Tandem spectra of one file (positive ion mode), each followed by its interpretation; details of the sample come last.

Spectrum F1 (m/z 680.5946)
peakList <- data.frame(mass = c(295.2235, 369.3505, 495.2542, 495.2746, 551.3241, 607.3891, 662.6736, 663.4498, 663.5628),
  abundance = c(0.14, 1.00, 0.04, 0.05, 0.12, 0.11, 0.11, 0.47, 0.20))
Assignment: The ion is C45H78NO3+. This ion alone may not settle the call. tR 570 s.

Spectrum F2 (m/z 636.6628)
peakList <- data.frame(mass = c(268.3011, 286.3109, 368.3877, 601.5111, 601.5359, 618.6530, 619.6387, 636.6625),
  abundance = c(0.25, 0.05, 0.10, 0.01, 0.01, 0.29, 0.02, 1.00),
  annotation = c("C18H38N+", "C18H40NO+", "C24H50NO+", NA, NA, "C42H84NO+ (H2O lost)", "C42H83O2+ (NH3 lost)", "C42H86NO2+ (precursor)"))
Assignment: Tentatively N-[(2S,3R)-3-hydroxyoctadecan-2-yl]tetracosanamide, CCCCCCCCCCCCCCCCCCCCCCCC(=O)NC(C)C(O)CCCCCCCCCCCCCCC or a related isomer (C42H85NO2, [M+H]+). tR 564 s.
Candidates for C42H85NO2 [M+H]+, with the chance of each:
N-[(2S,3R)-3-hydroxyoctadecan-2-yl]tetracosanamide, CCCCCCCCCCCCCCCCCCCCCCCC(=O)NC(C)C(O)CCCCCCCCCCCCCCC (0.53)
N-(1-hydroxyoctadecan-2-yl)tetracosanamide, CCCCCCCCCCCCCCCCCCCCCCCC(=O)NC(CO)CCCCCCCCCCCCCCCC (0.05)
other (0.42)

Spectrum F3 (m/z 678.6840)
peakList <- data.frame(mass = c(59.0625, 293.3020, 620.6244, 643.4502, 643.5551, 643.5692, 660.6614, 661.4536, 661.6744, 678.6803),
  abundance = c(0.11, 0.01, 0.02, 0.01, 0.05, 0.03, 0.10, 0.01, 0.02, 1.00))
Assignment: Likely inorganic or metal-containing ion. tR 534 s.

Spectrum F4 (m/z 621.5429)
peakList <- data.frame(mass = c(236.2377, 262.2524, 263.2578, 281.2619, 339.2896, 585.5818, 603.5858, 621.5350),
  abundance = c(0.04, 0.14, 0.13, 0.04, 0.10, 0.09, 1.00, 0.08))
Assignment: Ion formula probably C39H73O5+. Much of the strong signal is not assigned to this ion. tR 488 s.

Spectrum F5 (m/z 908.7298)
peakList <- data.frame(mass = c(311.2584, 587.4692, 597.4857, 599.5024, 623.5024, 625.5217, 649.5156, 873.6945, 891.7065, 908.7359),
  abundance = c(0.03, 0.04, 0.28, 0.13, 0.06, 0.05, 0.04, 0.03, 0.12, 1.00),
  annotation = c("C19H35O3+", "C37H63O5+", "C39H65O4+", "C39H67O4+", "C41H67O4+", "C41H69O4+", "C43H69O4+", "C57H93O6+ (H2O + NH3 lost)", "C57H95O7+ (NH3 lost)", "C57H98NO7+ (precursor)"))
Assignment: Ion C57H98NO7+, likely [M+NH4]+ of C57H94O7; structure open. Likely class: Glycerolipids. tR 571 s.

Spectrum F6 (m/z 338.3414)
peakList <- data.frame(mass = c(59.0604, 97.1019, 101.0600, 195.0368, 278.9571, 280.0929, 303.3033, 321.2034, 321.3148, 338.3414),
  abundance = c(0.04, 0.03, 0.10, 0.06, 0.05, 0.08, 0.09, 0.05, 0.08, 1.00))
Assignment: Ion formula probably C22H44NO+. tR 518 s.

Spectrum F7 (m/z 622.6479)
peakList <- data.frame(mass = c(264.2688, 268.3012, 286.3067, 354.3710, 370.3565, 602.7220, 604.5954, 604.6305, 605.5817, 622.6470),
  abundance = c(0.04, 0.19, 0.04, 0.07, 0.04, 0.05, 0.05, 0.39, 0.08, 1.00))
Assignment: The ion is C41H84NO2+. A better scan would help confirm this. tR 554 s.

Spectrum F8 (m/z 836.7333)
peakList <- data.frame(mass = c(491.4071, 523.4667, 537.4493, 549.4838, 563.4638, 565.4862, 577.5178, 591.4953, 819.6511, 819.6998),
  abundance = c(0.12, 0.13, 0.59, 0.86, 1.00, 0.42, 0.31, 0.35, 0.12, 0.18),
  annotation = c("C31H55O4+", NA, "C33H61O5+", NA, "C35H63O5+", "C35H65O5+", "C37H69O4+", "C37H67O5+", NA, NA))
Assignment: Ion formula probably C51H98NO7+. tR 558 s.

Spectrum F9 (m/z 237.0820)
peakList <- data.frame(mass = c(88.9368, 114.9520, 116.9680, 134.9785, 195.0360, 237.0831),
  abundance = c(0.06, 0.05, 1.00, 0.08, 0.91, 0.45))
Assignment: Reads as calcium adduct ion (CaC8H21O3S+). tR 518 s.

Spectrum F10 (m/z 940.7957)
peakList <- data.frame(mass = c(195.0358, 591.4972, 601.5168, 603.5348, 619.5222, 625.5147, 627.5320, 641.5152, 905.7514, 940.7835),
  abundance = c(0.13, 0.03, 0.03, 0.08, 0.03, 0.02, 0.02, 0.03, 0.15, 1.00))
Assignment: Ion formula probably C59H106NO7+. A better scan would help confirm this. tR 568 s.

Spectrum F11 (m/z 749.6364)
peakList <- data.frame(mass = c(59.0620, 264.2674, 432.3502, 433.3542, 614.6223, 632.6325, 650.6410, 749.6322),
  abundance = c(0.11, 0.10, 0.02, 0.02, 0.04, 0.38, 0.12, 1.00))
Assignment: Tentative formulas, best first: C45H85N2O6+ (score 0.10, explains 87%). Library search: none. tR 539 s.

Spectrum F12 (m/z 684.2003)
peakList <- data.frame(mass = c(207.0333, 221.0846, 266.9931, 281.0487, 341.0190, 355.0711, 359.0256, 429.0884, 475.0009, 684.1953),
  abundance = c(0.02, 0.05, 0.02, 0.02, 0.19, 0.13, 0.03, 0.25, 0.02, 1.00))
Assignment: Likely siloxane background ion. tR 490 s.

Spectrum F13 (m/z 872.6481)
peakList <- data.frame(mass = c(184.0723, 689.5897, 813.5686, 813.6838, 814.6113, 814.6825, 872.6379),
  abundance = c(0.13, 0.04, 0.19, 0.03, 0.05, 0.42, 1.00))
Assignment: The ion is C50H92NNaO7P+. tR 486 s.

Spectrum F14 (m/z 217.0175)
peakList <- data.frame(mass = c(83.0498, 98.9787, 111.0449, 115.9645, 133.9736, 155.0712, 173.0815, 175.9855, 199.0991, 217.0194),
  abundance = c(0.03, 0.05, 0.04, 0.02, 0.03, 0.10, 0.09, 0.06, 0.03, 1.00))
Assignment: Fragments with one fitting formula: 111.0449 C6H7O2+, 83.0498 C5H7O+. Formula: undetermined. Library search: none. tR 490 s.

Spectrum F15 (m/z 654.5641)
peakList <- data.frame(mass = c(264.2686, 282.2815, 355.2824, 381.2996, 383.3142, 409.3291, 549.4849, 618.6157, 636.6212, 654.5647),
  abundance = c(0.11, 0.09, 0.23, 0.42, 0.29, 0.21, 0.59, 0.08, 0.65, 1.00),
  annotation = c("C18H34N+", NA, "C21H39O4+", "C23H41O4+", "C23H43O4+", "C25H45O4+", "C35H65O4+ (C4H11NO2 lost)", NA, NA, "C39H76NO6+ (precursor)"))
Assignment: Ion formula probably C39H76NO6+. Likely class: Glycerolipids. tR 510 s.

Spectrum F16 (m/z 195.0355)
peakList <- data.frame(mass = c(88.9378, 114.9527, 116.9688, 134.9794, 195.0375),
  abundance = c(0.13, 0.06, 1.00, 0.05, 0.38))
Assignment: Likely inorganic or metal-containing ion. tR 520 s.

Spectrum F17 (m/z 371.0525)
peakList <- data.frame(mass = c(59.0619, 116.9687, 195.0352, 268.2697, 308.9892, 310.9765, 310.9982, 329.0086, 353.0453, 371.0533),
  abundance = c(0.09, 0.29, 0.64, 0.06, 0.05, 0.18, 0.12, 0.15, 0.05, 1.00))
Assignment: Likely metal adduct ion. A better scan would help confirm this. tR 485 s.

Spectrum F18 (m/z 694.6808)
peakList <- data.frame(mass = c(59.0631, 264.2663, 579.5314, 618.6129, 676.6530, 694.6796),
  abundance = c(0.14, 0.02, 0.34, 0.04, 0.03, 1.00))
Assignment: Likely inorganic or metal-containing ion. tR 524 s.

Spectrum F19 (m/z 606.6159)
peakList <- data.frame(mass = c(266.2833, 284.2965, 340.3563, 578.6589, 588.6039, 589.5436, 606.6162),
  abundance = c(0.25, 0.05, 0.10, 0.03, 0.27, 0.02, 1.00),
  annotation = c("C18H36N+", "C18H38NO+", "C22H46NO+", NA, NA, NA, "C40H80NO2+ (precursor)"))
Assignment: The ion is C40H80NO2+. Likely class: Sphingolipids. tR 521 s.
Candidates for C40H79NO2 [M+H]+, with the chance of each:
N-[(E,2S,3R)-3-hydroxyoctadec-4-en-2-yl]docosanamide, CCCCCCCCCCCCCC=CC(O)C(C)NC(=O)CCCCCCCCCCCCCCCCCCCCC (0.43)
CCCCCCCCCCCCCC=CC(O)CCNC(=O)CCCCCCCCCCCCCCCCCCCCC (in silico) (0.03)
CCCCCCCCCCCCCC=CCC(CO)NC(=O)CCCCCCCCCCCCCCCCCCCCC (in silico) (0.03)
other (0.51)

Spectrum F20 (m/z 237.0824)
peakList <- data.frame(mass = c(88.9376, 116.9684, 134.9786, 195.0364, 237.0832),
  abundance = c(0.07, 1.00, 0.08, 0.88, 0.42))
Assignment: Reads as calcium adduct ion (CaC8H21O3S+). tR 495 s.

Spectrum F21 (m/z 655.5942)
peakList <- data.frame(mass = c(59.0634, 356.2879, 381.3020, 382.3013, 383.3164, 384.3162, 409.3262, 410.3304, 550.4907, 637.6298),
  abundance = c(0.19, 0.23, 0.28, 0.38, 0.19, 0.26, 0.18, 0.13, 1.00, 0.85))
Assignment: Ion formula probably C39H79N2O5+. This ion alone may not settle the call. tR 511 s.

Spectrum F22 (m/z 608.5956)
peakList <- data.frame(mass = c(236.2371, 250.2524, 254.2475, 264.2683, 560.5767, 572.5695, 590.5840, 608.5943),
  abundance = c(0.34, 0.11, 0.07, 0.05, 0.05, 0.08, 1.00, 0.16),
  annotation = c("C16H30N+", "C17H32N+", "C16H32NO+", "C18H34N+", "C38H74NO+ (CH4O2 lost)", NA, "C39H76NO2+ (H2O lost)", "C39H78NO3+ (precursor)"))
Assignment: Tentatively the lipid Cer 39:1;O2 (C39H77NO3, [M+H]+). tR 500 s.

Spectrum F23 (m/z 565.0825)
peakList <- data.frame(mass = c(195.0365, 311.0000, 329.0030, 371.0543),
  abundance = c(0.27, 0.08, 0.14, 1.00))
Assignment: Tentative formulas, best first: C16H27N2O16P2+ (score 0.22, explains 100%). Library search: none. tR 502 s.

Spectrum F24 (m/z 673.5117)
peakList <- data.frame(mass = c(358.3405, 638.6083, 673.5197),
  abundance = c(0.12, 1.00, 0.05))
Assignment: Likely inorganic or metal-containing ion. A better scan would help confirm this. tR 559 s.

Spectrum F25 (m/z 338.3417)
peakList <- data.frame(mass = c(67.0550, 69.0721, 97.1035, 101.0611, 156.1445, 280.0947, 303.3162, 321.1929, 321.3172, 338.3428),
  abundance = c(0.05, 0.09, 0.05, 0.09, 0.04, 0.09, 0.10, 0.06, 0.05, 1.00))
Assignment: The ion is C22H44NO+. A better scan would help confirm this. tR 554 s.

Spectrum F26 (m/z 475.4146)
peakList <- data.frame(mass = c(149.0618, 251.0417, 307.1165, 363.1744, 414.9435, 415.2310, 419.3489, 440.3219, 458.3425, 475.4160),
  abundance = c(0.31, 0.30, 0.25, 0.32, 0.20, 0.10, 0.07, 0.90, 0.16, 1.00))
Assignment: The ion is C31H55O3+. A better scan would help confirm this. tR 497 s.

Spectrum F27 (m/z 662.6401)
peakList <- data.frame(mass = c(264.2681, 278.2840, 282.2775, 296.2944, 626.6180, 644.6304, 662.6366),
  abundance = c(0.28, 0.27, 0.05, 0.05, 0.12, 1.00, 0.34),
  annotation = c("C18H34N+", "C19H36N+", NA, "C19H38NO+", NA, "C43H82NO2+ (H2O lost)", NA))
Assignment: Tentatively the lipid Cer 43:2;O2 (C43H83NO3, [M+H]+). tR 523 s.

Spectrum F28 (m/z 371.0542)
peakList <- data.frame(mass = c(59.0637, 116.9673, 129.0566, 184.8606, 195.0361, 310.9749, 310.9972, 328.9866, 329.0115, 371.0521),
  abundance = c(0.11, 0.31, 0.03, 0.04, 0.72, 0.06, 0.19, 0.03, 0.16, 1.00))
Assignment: Likely metal adduct ion. tR 519 s.

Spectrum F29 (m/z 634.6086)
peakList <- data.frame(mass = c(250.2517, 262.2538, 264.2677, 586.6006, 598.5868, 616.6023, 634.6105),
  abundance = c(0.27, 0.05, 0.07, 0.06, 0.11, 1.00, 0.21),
  annotation = c("C17H32N+", "C18H32N+", "C18H34N+", NA, NA, "C41H78NO2+ (H2O lost)", "C41H80NO3+ (precursor)"))
Assignment: Ion C41H80NO3+, likely [M+H]+ of C41H79NO3; structure open. Likely class: Sphingolipids. tR 500 s.

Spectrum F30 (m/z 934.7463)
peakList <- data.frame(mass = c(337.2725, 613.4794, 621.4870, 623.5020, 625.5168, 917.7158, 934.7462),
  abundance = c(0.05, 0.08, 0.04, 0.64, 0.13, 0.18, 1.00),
  annotation = c("C21H37O3+", "C39H65O5+", "C41H65O4+", "C41H67O4+", "C41H69O4+", NA, "C59H100NO7+ (precursor)"))
Assignment: Ion C59H100NO7+, likely [M+NH4]+ of C59H96O7; structure open. Likely class: Glycerolipids. tR 574 s.

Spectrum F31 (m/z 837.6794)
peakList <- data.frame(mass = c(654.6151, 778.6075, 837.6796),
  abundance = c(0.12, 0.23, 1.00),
  annotation = c(NA, "C44H86NNaO6P+ (C3H9N lost)", "C47H95N2NaO6P+ (precursor)"))
Assignment: Probably SM 42:1;O2, C47H95N2O6P, as [M+Na]+. tR 504 s.

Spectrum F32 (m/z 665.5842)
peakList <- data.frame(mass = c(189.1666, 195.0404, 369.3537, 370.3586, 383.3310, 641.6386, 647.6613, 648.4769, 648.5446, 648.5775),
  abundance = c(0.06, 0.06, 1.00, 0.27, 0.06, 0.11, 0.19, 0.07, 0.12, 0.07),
  annotation = c(NA, NA, "C27H45+", NA, "C27H43O+", NA, NA, NA, NA, NA))
Assignment: Probably CE 18:2;O, C45H76O3, as [M+H]+. tR 559 s.

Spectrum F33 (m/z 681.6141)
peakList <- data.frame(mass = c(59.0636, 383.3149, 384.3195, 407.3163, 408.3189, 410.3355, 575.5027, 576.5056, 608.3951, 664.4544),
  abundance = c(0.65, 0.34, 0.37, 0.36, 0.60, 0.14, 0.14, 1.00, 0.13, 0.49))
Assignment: Ion formula probably C41H81N2O5+. A better scan would help confirm this. tR 514 s.

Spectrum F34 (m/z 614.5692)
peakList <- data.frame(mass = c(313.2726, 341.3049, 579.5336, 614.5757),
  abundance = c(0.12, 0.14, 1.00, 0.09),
  annotation = c("C19H37O3+", "C21H41O3+", "C37H71O4+ (H2O + NH3 lost)", "C37H76NO5+ (precursor)"))
Assignment: Ion C37H76NO5+, likely [M+NH4]+ of C37H72O5; structure open. Likely class: Glycerolipids. tR 510 s.

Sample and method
Source: Homo sapiens
Material: serum
Treatment: before aromatase inhibitor therapy
Clinical group: no significant arthralgia, stayed on therapy
Method: positive mode
Time: baseline
Title: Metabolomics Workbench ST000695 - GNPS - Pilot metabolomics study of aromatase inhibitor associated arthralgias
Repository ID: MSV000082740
